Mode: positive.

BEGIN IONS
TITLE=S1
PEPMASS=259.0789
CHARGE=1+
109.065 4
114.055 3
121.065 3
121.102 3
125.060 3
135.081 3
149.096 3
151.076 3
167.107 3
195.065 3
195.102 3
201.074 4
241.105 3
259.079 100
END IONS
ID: Tentative composition C9H16NaO7+. Another ion of the same compound would help confirm this. RT 184 s.

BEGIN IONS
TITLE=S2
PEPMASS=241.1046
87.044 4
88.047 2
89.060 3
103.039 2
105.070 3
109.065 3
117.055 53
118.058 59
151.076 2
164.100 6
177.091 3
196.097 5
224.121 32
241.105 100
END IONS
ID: By mass alone: 117.055 C5H9O3+, 87.044 C4H7O2+. Formula: undetermined. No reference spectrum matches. RT 177 s.

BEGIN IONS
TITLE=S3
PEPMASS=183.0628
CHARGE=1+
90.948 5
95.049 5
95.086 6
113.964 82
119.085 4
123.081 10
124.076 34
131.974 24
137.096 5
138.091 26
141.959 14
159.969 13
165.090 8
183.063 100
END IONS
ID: Tentative composition C7H12NaO4+. This scan alone may not settle the call. Some main peaks are unassigned, so the spectrum may be mixed. RT 174 s.

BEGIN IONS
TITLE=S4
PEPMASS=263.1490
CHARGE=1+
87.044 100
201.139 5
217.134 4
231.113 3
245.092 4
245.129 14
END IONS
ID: By mass alone: 87.044 C4H7O2+. Candidate ion formulas, none certain: C12H23O6+, score 0.35. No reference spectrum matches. RT 163 s.

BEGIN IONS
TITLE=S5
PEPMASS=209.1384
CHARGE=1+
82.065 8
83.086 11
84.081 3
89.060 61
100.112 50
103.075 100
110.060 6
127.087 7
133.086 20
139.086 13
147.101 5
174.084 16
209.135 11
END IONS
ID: [M+H]+ of C9H20O5; best candidate, uncertain: COCCOCCOCCOCCO. RT 178 s.
Ranked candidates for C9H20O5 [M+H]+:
  COCCOCCOCCOCCO (0.56)
  something else (0.44)
Peak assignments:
  83.086 C6H11+ (loss of C3H10O5)
  89.060 C4H9O2+ (loss of C5H12O3)
  103.075 C5H11O2+ (loss of C4H10O3)
  133.086 C6H13O3+ (loss of C3H8O2)
  147.101 C7H15O3+ (loss of C2H6O2)

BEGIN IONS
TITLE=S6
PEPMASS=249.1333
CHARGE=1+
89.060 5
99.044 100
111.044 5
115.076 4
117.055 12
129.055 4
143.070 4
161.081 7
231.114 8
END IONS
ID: C11H21O6+; most likely C11H20O6 as [M+H]+. No structure assigned. RT 182 s.
Ranked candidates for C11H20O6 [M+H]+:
  2-[2-[2-(2-hydroxyethoxy)ethoxy]ethoxy]ethyl prop-2-enoate, C=CC(=O)OCCOCCOCCOCCO (0.41)
  2-[2-(2-hydroxyethoxy)ethoxy]ethyl 4-oxopentanoate, CC(=O)CCC(=O)OCCOCCOCCO (0.03)
  something else (0.56)
Peak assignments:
  89.060 C4H9O2+ (loss of C7H12O4)
  99.044 C5H7O2+ (loss of C6H14O4)
  111.044 C6H7O2+ (loss of C5H14O4)
  115.076 C6H11O2+ (loss of C5H10O4)
  117.055 C5H9O3+ (loss of C6H12O3)
  129.055 C6H9O3+ (loss of C5H12O3)
  161.081 C7H13O4+ (loss of C4H8O2)

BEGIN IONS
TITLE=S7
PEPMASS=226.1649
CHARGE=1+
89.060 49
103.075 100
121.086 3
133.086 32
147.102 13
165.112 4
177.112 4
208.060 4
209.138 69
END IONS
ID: [M+NH4]+ of C9H20O5, probably COCCOCCOCCOCCO. Class: Organooxygen compounds. RT 173 s.
Ranked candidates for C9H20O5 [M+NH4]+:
  COCCOCCOCCOCCO (0.81)
  something else (0.19)
Peak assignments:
  89.060 C4H9O2+ (loss of C5H15NO3)
  103.075 C5H11O2+ from *CCOCCOC
  133.086 C6H13O3+ (loss of C3H11NO2)
  147.102 C7H15O3+ from *CCOCCOCCOC
  165.112 C7H17O4+ (loss of C2H7NO)
  209.138 C9H21O5+ (loss of NH3)

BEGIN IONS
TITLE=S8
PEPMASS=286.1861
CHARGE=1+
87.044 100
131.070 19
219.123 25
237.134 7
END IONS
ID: C11H28NO7+; most likely C11H24O7 as [M+NH4]+. No structure assigned. RT 167 s.
Ranked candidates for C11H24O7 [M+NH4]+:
  COC(O)COCCOCCOCCOCCO (0.15)
  something else (0.85)
Peak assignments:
  87.044 C4H7O2+ (loss of C7H21NO5)
  131.070 C6H11O3+ (loss of C5H17NO4)
  219.123 C10H19O5+ (loss of CH9NO2)
  237.134 C10H21O6+ (loss of CH7NO)

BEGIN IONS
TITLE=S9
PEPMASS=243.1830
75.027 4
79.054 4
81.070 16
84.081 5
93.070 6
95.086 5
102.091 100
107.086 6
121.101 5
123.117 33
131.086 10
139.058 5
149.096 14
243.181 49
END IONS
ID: By mass alone: 123.117 C9H15+, 121.101 C9H13+, 107.086 C8H11+, 102.091 C5H12NO+, 95.086 C7H11+, 93.070 C7H9+, 84.081 C5H10N+, 81.070 C6H9+. Formula: undetermined. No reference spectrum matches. RT 169 s.

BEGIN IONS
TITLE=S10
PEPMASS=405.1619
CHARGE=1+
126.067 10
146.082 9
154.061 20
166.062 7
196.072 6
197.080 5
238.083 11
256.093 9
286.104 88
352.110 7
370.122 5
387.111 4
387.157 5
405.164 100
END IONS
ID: By mass alone: 154.061 C6H8N3O2+, 146.082 C6H12NO3+, 126.067 C5H8N3O+. Candidate ion formulas, none certain: C15H25N4O9+, score 0.38. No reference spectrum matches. RT 185 s.

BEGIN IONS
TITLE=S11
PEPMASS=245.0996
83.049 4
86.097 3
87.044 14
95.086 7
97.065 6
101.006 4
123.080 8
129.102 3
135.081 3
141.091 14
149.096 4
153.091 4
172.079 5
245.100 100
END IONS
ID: By mass alone: 135.081 C9H11O+, 129.102 C6H13N2O+, 95.086 C7H11+, 87.044 C4H7O2+, 86.097 C5H12N+, 83.049 C5H7O+. Formula: undetermined. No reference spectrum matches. RT 177 s.

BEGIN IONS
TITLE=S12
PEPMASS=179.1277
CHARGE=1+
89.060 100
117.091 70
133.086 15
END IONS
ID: [M+H]+ of C8H18O4; best candidate, uncertain: 2-[2-(2-Ethoxyethoxy)ethoxy]ethanol, CCOCCOCCOCCO. Class: Organooxygen compounds. RT 185 s.
Ranked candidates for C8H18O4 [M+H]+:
  2-[2-(2-Ethoxyethoxy)ethoxy]ethanol, CCOCCOCCOCCO (0.60)
  2-(2-(2-ethoxyethoxy)ethoxy)ethanol, COCCOCCOCCOC (0.10)
  something else (0.30)
Peak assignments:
  89.060 C4H9O2+ (loss of C4H10O2)
  117.091 C6H13O2+ (loss of C2H6O2)
  133.086 C6H13O3+ (loss of C2H6O)

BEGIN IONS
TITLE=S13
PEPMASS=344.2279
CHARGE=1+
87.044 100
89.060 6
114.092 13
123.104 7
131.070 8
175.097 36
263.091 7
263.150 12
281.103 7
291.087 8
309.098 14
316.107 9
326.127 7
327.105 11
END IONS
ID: Likely heptaethylene glycol, OCCOCCOCCOCCOCCOCCOCCO or a close isomer (C14H30O8, [M+NH4]+). This scan alone may not settle the call. RT 164 s.
Ranked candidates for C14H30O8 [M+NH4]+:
  heptaethylene glycol, OCCOCCOCCOCCOCCOCCOCCO (0.12)
  something else (0.88)
Peak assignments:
  87.044 C4H7O2+
  89.060 C4H9O2+
  131.070 C6H11O3+
  175.097 C8H15O4+ (loss of C6H19NO4)
  263.150 C12H23O6+ (loss of C2H11NO2)

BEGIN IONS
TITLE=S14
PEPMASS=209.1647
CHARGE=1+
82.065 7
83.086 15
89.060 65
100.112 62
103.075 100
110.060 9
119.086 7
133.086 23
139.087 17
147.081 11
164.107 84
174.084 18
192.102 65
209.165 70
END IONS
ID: The ion is C12H21N2O+. This scan alone may not settle the call. RT 179 s.

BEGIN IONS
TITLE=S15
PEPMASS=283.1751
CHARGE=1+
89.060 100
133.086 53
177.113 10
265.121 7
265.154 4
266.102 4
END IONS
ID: [M+H]+ of C12H26O7, probably Hexaethylene glycol, OCCOCCOCCOCCOCCOCCO. Class: Organooxygen compounds. RT 185 s.
Ranked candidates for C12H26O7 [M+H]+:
  Hexaethylene glycol, OCCOCCOCCOCCOCCOCCO (0.83)
  something else (0.17)
Peak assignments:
  89.060 C4H9O2+ from *CCOCCO
  133.086 C6H13O3+ from *CCOCCOCCO
  177.113 C8H17O4+ from *CCOCCOCCOCCO

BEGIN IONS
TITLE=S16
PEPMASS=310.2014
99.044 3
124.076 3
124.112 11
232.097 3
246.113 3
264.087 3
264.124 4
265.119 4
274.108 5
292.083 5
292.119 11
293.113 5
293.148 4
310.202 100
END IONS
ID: Tentative composition C17H28NO4+. RT 173 s.

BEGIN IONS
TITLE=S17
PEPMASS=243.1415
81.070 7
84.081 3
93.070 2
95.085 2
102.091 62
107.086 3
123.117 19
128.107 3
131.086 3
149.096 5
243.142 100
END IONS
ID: By mass alone: 123.117 C9H15+, 102.091 C5H12NO+, 84.081 C5H10N+, 81.070 C6H9+. Formula: undetermined. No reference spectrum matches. RT 172 s.

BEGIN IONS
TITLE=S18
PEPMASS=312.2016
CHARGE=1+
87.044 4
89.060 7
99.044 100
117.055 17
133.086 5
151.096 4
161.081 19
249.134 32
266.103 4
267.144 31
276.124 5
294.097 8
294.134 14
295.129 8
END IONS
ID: Losses from the precursor: C2H7N to 267.144. By mass alone: 99.044 C5H7O2+, 89.060 C4H9O2+. Candidate ion formulas, none certain: C13H30NO7+, score 0.39. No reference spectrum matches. RT 182 s.

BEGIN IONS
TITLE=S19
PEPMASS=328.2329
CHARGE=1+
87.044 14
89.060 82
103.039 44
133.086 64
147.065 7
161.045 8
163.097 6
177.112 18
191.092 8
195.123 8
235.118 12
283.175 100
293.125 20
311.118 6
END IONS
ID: C14H34NO7+; most likely C14H30O7 as [M+NH4]+. No structure assigned. Class: Organooxygen compounds. RT 180 s.
Peak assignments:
  87.044 C4H7O2+
  89.060 C4H9O2+
  103.039 C4H7O3+
  133.086 C6H13O3+ (loss of C8H21NO4)
  147.065 C6H11O4+ (loss of C8H23NO3)
  161.045 C6H9O5+ (loss of C8H25NO2)
  163.097 C7H15O4+ (loss of C7H19NO3)
  177.112 C8H17O4+ (loss of C6H17NO3)
  195.123 C8H19O5+ (loss of C6H15NO2)
  283.175 C12H27O7+ (loss of C2H7N)

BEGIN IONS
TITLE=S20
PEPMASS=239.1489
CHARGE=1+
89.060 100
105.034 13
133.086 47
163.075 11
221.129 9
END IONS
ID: [M+H]+ of C10H22O6; best candidate, uncertain: pentaethylene glycol, OCCOCCOCCOCCOCCO. Class: Organooxygen compounds. RT 161 s.
Ranked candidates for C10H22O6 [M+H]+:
  pentaethylene glycol, OCCOCCOCCOCCOCCO (0.69)
  something else (0.31)
Peak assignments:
  89.060 C4H9O2+ (loss of C6H14O4)
  105.034 C7H5O+ (loss of C3H18O5)
  133.086 C6H13O3+ (loss of C4H10O3)

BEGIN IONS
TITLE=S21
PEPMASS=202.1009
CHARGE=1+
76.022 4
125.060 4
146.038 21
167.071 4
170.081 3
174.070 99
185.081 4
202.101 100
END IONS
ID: C8H16N3OS+; most likely C8H15N3OS as [M+H]+. No structure assigned. This scan alone may not settle the call. RT 171 s.
Peak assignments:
  146.038 C4H8N3OS+ (loss of C4H8)
  174.070 C6H12N3OS+ (loss of C2H4)
  202.101 C8H16N3OS+ (precursor)

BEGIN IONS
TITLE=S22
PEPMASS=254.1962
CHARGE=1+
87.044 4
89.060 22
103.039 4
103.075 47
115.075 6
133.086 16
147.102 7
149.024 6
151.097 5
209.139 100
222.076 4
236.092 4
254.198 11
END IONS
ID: C11H28NO5+; most likely C11H24O5 as [M+NH4]+. No structure assigned. Class: Organooxygen compounds. RT 172 s.
Ranked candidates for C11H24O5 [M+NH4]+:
  1-[2-[2-(2-ethoxyethoxy)ethoxy]ethoxy]-2-methoxyethane, CCOCCOCCOCCOCCOC (0.21)
  something else (0.79)
Peak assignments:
  89.060 C4H9O2+ (loss of C7H19NO3)
  103.075 C5H11O2+ (loss of C6H17NO3)
  115.075 C6H11O2+ (loss of C5H17NO3)
  133.086 C6H13O3+ (loss of C5H15NO2)
  151.097 C6H15O4+ (loss of C5H13NO)
  209.139 C9H21O5+ (loss of C2H7N)
  254.198 C11H28NO5+ (precursor)

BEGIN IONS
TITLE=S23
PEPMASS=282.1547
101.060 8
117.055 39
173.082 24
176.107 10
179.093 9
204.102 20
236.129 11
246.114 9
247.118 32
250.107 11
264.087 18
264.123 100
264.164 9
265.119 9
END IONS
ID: Tentative composition C11H24NO7+. This spectrum alone may not be enough to confirm it. RT 183 s.

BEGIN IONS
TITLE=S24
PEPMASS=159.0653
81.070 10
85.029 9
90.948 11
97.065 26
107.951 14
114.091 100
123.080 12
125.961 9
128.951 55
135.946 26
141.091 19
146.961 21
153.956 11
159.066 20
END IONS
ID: Tentative composition C7H11O4+. This scan alone may not settle the call. Some main peaks are unassigned, so the spectrum may be mixed. RT 169 s.

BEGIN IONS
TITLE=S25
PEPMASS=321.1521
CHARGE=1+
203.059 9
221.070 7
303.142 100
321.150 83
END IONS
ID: Losses from the precursor: H2O to 303.142. Candidate ion formulas, none certain: C18H25O3S+, score 0.17. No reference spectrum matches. RT 164 s.

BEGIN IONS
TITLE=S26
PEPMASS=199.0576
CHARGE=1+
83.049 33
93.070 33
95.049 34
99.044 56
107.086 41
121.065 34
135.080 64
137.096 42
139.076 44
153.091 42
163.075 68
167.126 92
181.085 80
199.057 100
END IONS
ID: Tentative composition C7H12NaO5+. Another ion of the same compound would help confirm this. RT 159 s.

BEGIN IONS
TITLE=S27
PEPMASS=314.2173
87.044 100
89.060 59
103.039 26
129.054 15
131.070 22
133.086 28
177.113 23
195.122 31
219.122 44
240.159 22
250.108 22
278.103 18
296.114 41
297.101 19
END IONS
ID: Tentative composition C13H32NO7+. This spectrum alone may not be enough to confirm it. RT 168 s.
Ranked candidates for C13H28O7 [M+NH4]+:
  hexaethylene glycol monomethyl ether, COCCOCCOCCOCCOCCOCCO (0.21)
  OCCCOCCOCCOCCOCCOCCO (0.04)
  something else (0.75)
Peak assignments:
  87.044 C4H7O2+
  89.060 C4H9O2+
  103.039 C4H7O3+
  129.054 C6H9O3+ (loss of C7H23NO4)
  131.070 C6H11O3+ (loss of C7H21NO4)
  133.086 C6H13O3+ (loss of C7H19NO4)
  195.122 C8H19O5+ (loss of C5H13NO2)
  219.122 C10H19O5+ (loss of C3H13NO2)

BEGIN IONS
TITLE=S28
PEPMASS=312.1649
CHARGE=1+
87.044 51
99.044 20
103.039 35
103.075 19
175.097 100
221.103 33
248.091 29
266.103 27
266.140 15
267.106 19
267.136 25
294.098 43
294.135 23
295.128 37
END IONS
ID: C12H26NO8+; most likely C12H22O8 as [M+NH4]+. No structure assigned. This scan alone may not settle the call. RT 161 s.
Peak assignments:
  87.044 C4H7O2+
  99.044 C5H7O2+
  103.039 C4H7O3+
  103.075 C5H11O2+
  175.097 C8H15O4+ (loss of C4H11NO4)
  221.103 C9H17O6+ (loss of C3H9NO2)

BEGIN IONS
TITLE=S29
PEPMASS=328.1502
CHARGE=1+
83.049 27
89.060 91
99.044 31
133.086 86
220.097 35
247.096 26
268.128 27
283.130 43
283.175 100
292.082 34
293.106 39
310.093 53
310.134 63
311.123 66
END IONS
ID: Losses from the precursor: NH3 to 311.123, CH3NO to 283.130, C2H4O2 to 268.128. By mass alone: 133.086 C6H13O3+, 99.044 C5H7O2+, 89.060 C4H9O2+, 83.049 C5H7O+. Formula: undetermined. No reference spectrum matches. RT 162 s.

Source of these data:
Source given for the study: environmental samples
Instrument: Q Exactive
Sample: material: reef water dissolved organic matter; setting: coral reef
Dataset: Moorea2021 Diel PearlJam Recharge
MassIVE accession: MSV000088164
